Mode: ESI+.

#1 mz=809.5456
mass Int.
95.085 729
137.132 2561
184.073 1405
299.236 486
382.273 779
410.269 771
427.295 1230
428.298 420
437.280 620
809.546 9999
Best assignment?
By mass alone: 95.085 C7H11+. No confident formula. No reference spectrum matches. Observed at 15.3 min.

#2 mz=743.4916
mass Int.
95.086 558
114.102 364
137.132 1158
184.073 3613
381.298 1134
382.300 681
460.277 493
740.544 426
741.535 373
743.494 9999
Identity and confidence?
By mass alone: 114.102 C5H12N3+, 95.086 C7H11+. No confident formula. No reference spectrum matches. Observed at 15.3 min.

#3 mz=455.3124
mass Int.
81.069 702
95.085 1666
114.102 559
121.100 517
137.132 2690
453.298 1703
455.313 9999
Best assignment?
Ion formula probably C27H44NaO4+. Confidence 0.64. Observed at 15.4 min.
Assigned peaks: 455.313: C27H44NaO4+ (precursor); 121.100: C9H13+; 95.085: C7H11+; 81.069: C6H9+

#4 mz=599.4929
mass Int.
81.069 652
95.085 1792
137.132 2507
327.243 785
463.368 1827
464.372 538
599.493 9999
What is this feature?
By mass alone: 95.085 C7H11+, 81.069 C6H9+. Candidate ion formulas, none certain: C41H63N2O+ (100% of fragment height). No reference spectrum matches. Observed at 15.4 min.

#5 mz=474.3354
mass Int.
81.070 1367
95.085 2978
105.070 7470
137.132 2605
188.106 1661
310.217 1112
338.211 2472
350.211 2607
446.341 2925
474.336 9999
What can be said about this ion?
Ion formula probably C32H44NO2+. Confidence 0.65. Observed at 15.5 min.
Assigned peaks: 474.336: C32H44NO2+ (precursor); 446.341: C31H44NO+; 350.211: C23H28NO2+; 338.211: C22H28NO2+; 310.217: C21H28NO+; 188.106: C12H14NO+; 105.070: C8H9+; 95.085: C7H11+; 81.070: C6H9+

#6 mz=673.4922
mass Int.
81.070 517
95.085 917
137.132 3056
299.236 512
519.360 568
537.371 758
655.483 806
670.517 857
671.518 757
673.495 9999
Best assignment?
Losses from the precursor: H2O to 655.483. By mass alone: 95.085 C7H11+, 81.070 C6H9+. Candidate ion formulas, none certain: C43H65N2O4+ (73% of fragment height). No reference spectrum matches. Observed at 15.5 min.

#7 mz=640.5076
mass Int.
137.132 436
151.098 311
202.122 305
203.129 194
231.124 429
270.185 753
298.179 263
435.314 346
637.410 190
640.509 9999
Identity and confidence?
Candidate ion formulas, none certain: C44H66NO2+ (86% of fragment height). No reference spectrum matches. Observed at 15.5 min.

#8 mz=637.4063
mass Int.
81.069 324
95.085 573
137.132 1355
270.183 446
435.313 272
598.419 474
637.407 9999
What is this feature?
Candidate ion formulas, none certain: C37H58NaO7+ (100% of fragment height). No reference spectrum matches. Observed at 15.6 min.

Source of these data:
Sample origin: Dictyonella (sponge)
Preparation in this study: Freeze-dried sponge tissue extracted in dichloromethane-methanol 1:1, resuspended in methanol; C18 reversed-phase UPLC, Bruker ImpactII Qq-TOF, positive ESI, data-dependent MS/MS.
This injection: extract: dichloromethane-methanol (1:1); setting: Solomon Islands; material: frozen sponge tissue; method: C18 reversed phase, positive ESI, Bruker ImpactII Qq-TOF
Title: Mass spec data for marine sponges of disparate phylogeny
